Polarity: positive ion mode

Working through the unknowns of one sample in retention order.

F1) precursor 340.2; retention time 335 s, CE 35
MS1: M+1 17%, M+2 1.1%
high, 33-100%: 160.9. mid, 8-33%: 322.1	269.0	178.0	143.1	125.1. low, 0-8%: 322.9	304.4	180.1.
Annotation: Ion formula probably C13H26NO9+. The call may need more than this one scan.

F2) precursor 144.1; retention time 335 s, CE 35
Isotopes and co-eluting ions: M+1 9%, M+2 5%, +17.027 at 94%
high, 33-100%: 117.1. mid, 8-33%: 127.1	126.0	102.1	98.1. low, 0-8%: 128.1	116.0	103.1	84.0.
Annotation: Ion formula probably C10H10N+. The call may need more than this one scan.

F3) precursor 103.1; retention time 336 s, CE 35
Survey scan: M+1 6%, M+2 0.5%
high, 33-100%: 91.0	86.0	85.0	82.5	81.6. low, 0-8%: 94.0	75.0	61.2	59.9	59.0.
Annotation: Ion formula probably C6H15O+. The call may need more than this one scan.

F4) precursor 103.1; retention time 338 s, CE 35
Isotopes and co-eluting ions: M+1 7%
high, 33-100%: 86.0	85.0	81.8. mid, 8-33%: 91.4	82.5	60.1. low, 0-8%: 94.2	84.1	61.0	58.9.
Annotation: Ion formula probably C6H15O+. The call may need more than this one scan.

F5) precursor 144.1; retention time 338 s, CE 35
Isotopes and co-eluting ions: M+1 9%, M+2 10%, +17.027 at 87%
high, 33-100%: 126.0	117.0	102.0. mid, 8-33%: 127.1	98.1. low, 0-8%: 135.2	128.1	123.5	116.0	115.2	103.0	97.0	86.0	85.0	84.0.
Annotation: Ion formula probably C10H10N+. The call may need more than this one scan.

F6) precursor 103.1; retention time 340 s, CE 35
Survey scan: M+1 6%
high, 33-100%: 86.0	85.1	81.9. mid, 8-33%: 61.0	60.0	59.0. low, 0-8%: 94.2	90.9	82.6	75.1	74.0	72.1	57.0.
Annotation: Ion formula probably C6H15O+. The call may need more than this one scan.

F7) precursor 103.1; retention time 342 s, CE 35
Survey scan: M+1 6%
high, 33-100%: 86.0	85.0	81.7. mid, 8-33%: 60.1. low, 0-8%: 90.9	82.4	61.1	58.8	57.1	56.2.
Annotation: Ion formula probably C6H15O+. The call may need more than this one scan.

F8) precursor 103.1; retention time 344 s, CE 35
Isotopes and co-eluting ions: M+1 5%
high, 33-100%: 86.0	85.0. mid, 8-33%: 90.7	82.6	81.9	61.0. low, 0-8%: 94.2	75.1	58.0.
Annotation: Ion formula probably C6H15O+. The call may need more than this one scan.
